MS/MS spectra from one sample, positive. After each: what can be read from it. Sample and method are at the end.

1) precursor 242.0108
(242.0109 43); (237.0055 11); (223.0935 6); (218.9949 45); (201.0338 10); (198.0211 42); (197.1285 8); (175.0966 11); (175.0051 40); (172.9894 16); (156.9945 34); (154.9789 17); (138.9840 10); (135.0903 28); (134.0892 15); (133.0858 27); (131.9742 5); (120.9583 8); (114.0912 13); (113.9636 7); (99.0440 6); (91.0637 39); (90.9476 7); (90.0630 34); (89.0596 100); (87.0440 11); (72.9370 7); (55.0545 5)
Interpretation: Probably not a sample metabolite as such: iron adduct ion, FeC8H12NO4+. Confidence 0.78. Retention 0.7 min.

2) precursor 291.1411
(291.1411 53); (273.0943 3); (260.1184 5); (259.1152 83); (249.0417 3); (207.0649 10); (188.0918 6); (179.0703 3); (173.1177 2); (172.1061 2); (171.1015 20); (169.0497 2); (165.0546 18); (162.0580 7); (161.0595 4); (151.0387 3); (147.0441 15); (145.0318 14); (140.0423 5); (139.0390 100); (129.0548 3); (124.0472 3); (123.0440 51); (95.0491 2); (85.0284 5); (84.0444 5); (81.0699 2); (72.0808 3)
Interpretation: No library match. Candidate ion formulas, none certain: C11H24NaO7+ (score 0.20, explains 66%). Losses from the precursor: CH4O to 259.1152. Small ions: 123.0440 C7H7O2+. Retention 0.9 min.

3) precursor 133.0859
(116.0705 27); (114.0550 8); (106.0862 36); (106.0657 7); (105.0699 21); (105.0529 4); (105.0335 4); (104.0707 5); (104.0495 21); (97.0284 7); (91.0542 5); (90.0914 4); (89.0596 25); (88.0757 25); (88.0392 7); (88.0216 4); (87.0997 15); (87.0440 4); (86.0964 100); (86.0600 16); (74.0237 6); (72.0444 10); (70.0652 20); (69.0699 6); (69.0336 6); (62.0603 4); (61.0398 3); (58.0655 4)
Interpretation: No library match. No confident formula. Small ions: 89.0596 C4H9O2+, 88.0757 C4H10NO+, 88.0392 C3H6NO2+, 86.0600 C4H8NO+, 74.0237 C2H4NO2+, 72.0444 C3H6NO+, 70.0652 C4H8N+, 69.0699 C5H9+. Commonly read as 89.0596 (polyethylene glycol unit), 70.0652 (proline immonium), though other structures fit. Retention 0.9 min.

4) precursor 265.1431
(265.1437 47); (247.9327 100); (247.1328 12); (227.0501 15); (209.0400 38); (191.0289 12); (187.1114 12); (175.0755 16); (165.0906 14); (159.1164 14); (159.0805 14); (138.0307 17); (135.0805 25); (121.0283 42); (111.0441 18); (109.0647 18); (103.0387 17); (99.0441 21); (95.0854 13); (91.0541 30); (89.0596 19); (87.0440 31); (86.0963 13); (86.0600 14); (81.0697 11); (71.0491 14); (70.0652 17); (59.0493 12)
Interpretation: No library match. No confident formula. Losses from the precursor: H2O to 247.1328. Small ions: 159.1164 C12H15+, 135.0805 C9H11O+, 111.0441 C6H7O2+, 109.0647 C7H9O+, 103.0387 C4H7O3+, 99.0441 C5H7O2+, 95.0854 C7H11+, 91.0541 C7H7+, 89.0596 C4H9O2+, 87.0440 C4H7O2+, 86.0963 C5H12N+, 86.0600 C4H8NO+, 81.0697 C6H9+, 71.0491 C4H7O+, 70.0652 C4H8N+, 59.0493 C3H7O+. Commonly read as 91.0541 (benzyl or tropylium), 89.0596 (polyethylene glycol unit), 70.0652 (proline immonium), though other structures fit. Retention 0.8 min.

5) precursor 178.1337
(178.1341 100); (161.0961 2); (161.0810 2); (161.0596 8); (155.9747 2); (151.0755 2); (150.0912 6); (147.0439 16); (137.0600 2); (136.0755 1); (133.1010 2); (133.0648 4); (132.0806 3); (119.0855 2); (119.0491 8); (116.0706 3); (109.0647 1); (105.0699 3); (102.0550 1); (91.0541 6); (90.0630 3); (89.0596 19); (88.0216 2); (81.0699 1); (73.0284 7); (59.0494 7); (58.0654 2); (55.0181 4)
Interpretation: Tentative composition C10H16N3+. This spectrum alone may not be enough to confirm it. Retention 0.9 min.

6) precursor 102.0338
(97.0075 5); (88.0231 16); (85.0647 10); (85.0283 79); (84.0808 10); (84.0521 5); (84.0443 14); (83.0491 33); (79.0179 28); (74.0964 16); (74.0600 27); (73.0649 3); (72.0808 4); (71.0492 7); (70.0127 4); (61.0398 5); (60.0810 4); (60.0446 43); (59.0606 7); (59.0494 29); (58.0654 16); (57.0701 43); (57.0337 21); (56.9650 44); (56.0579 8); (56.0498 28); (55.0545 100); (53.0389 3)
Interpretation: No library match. No confident formula. Retention 0.8 min.

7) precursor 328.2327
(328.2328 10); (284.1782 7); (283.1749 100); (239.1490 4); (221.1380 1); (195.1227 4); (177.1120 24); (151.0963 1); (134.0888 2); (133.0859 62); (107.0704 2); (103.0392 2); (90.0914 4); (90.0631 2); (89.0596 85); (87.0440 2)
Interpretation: Tentatively CCOCCOCCOCCOCCOCCOCCO (C14H30O7, [M+NH4]+). Likely class: Organooxygen compounds. Confidence 0.63. Retention 0.8 min.
Assigned peaks: 89.0596 = C4H9O2+ | 177.1120 = C8H17O4+ | 195.1227 = C8H19O5+ | 239.1490 = C10H23O6+ loss of C4H11NO | 283.1749 = C12H27O7+ loss of C2H7N | 328.2328 = C14H34NO7+ precursor
Ranked candidates for C14H30O7 [M+NH4]+: CCOCCOCCOCCOCCOCCOCCO (0.63) | something else (0.37)

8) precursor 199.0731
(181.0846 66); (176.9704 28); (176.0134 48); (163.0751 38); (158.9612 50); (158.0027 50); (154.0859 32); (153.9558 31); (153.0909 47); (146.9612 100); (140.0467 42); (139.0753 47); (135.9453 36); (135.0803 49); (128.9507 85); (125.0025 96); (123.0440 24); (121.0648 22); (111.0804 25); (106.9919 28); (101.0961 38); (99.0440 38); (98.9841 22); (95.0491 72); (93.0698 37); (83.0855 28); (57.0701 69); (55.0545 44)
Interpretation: Tentative composition C6H16O5P+. May be an in-source fragment. Some main peaks are unassigned, so the spectrum may be mixed. Retention 0.8 min.

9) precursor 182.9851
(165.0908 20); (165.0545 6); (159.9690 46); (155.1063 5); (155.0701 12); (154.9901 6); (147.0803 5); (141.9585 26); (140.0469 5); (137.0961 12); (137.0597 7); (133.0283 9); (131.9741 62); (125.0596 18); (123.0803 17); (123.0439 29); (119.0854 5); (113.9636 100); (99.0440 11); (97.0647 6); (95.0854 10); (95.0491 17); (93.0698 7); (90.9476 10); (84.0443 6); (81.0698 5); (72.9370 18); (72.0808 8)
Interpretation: Probably not a sample metabolite as such: iron adduct ion, FeC5H7N2O2+. A better scan would help confirm this. Confidence 0.92. Retention 0.9 min.

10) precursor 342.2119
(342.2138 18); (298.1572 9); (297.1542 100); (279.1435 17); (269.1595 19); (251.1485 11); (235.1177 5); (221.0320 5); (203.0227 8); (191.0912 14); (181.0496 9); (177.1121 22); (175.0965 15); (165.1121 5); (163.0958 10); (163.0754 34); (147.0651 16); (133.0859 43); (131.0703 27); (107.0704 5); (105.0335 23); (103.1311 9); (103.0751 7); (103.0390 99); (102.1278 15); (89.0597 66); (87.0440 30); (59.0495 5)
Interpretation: [M+NH4]+ of C14H28O8; a weak lead is CCOC(=O)COCCOCCOCCOCCOCCO or something close to it. Confidence 0.51. Retention 0.7 min.
Assigned peaks: 59.0495 = C3H7O+ | 87.0440 = C4H7O2+ | 89.0597 = C4H9O2+ | 103.0390 = C4H7O3+ | 103.0751 = C5H11O2+ | 105.0335 = C7H5O+ | 107.0704 = C4H11O3+ | 131.0703 = C6H11O3+ | 147.0651 = C6H11O4+ | 163.0754 = C10H11O2+ | 163.0958 = C7H15O4+ | 165.1121 = C7H17O4+ | 175.0965 = C8H15O4+ | 177.1121 = C8H17O4+ | 181.0496 = C9H9O4+ | 251.1485 = C11H23O6+ loss of C3H9NO2 | 269.1595 = C11H25O7+ loss of C3H7NO | 279.1435 = C12H23O7+ loss of C2H9NO | 297.1542 = C12H25O8+ loss of C2H7N | 342.2138 = C14H32NO8+ precursor
Ranked candidates for C14H28O8 [M+NH4]+: CCOC(=O)COCCOCCOCCOCCOCCO (0.24) | something else (0.76)

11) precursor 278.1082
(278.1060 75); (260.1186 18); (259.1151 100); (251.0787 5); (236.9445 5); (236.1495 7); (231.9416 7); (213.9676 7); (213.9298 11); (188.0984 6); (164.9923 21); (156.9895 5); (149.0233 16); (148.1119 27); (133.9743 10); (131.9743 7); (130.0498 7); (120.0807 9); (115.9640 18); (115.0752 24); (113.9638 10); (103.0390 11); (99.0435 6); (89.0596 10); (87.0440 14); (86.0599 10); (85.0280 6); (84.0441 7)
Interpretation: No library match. No confident formula. Retention 0.9 min.

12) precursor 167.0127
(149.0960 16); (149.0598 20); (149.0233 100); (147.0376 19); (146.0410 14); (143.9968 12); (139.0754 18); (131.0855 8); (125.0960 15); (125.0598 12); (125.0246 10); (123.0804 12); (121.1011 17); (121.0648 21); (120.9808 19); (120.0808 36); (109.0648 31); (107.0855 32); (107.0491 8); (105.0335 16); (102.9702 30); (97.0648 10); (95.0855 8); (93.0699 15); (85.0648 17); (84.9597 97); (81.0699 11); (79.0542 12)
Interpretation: Likely inorganic or metal-containing ion. A better scan would help confirm this. Confidence 0.78. Retention 0.9 min.

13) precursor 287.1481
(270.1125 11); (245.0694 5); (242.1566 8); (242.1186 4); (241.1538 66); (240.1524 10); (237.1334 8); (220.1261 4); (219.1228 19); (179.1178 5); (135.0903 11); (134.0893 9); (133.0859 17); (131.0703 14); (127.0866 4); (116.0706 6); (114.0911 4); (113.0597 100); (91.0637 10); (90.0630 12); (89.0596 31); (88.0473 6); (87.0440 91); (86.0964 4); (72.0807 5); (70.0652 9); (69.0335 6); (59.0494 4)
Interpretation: Tentatively C=C(C)C(=O)OCCOCCOCCOC(=O)C(=C)C (C14H22O6, [M+H]+). A better scan would help confirm this. Confidence 0.70. Retention 0.8 min.
Assigned peaks: 69.0335 = C4H5O+ | 87.0440 = C4H7O2+ | 89.0596 = C4H9O2+ | 113.0597 = C6H9O2+ | 131.0703 = C6H11O3+ | 219.1228 = C10H19O5+ loss of C4H4O | 237.1334 = C10H21O6+ loss of C4H2
Ranked candidates for C14H22O6 [M+H]+: C=C(C)C(=O)OCCOCCOCCOC(=O)C(=C)C (0.70) | something else (0.30)

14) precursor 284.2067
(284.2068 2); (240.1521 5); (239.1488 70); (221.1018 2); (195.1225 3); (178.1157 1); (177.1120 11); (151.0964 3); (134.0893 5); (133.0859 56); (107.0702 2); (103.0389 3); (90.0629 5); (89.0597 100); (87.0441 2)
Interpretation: Tentatively 3,6,9,12,15-Pentaoxaheptadecan-1-ol, CCOCCOCCOCCOCCOCCO (C12H26O6, [M+NH4]+). Likely class: Organooxygen compounds. Confidence 0.55. Retention 0.9 min.
Assigned peaks: 89.0597 = C4H9O2+ | 239.1488 = C10H23O6+ loss of C2H7N | 284.2068 = C12H30NO6+ precursor
Ranked candidates for C12H26O6 [M+NH4]+: 3,6,9,12,15-Pentaoxaheptadecan-1-ol, CCOCCOCCOCCOCCOCCO (0.55) | something else (0.45)

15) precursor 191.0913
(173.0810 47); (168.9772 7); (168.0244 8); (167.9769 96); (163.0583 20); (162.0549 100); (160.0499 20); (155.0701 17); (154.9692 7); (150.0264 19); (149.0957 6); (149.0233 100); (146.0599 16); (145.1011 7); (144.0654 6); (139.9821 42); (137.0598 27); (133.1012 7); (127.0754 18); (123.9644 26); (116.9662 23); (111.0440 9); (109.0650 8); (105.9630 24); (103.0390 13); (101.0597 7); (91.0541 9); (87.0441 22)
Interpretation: Tentative composition C8H15O5+. Some main peaks are unassigned, so the spectrum may be mixed. Retention 0.9 min.

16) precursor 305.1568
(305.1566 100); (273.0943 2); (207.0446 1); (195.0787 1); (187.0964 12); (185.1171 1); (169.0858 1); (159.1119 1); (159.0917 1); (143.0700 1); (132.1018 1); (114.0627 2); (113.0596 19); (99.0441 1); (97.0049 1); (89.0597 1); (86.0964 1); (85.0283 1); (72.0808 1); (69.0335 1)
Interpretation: Likely Hexaethylene glycol, OCCOCCOCCOCCOCCOCCO (C12H26O7, [M+Na]+). Likely class: Organooxygen compounds. Another ion of the same compound would help confirm this. Confidence 0.76. Retention 0.7 min.
Assigned peaks: 69.0335 = C4H5O+ | 89.0597 = C4H9O2+ from *CCOCCO | 113.0596 = C6H9O2+ | 143.0700 = C7H11O3+ | 185.1171 = C10H17O3+ | 187.0964 = C9H15O4+ | 305.1566 = C12H26NaO7+ precursor

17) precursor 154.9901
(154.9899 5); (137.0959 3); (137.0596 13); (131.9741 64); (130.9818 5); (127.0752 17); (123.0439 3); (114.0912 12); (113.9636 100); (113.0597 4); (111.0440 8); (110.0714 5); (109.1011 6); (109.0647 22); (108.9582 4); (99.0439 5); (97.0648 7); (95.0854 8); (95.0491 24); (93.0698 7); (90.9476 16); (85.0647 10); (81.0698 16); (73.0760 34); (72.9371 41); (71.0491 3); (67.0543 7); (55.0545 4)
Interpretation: Probably not a sample metabolite as such: iron adduct ion, FeC4H7N2O+. Confidence 0.96. Retention 0.8 min.

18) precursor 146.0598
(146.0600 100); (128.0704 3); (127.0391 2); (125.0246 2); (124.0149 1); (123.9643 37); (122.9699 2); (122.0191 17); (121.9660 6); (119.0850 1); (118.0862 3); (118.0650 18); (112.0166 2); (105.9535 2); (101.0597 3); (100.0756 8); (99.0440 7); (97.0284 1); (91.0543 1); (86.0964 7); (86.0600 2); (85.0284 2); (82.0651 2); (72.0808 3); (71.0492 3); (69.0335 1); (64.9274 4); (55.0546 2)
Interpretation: Tentative composition C9H8NO+. A better scan would help confirm this. Retention 0.8 min.

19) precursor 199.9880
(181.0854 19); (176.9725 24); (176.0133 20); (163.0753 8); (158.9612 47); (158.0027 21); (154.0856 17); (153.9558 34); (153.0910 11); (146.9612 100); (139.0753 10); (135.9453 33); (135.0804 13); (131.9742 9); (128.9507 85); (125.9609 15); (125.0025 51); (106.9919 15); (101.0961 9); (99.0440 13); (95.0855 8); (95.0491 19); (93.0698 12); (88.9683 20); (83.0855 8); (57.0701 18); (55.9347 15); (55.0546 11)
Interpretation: Probably not a sample metabolite as such: iron adduct ion, FeC5H8N2O3+. Confidence 0.95. Retention 0.9 min.

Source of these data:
Source given for the study: built environment
Instrument: Q Exactive
Study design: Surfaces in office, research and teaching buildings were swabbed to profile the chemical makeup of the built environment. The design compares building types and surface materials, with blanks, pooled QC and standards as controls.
Run details: extract: 50% ethanol; surface location: elevatorFloor; material: linoleum surface swab; method: C18 positive ESI Q Exactive Plus; setting: research building
Title: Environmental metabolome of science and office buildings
Tags: built environment
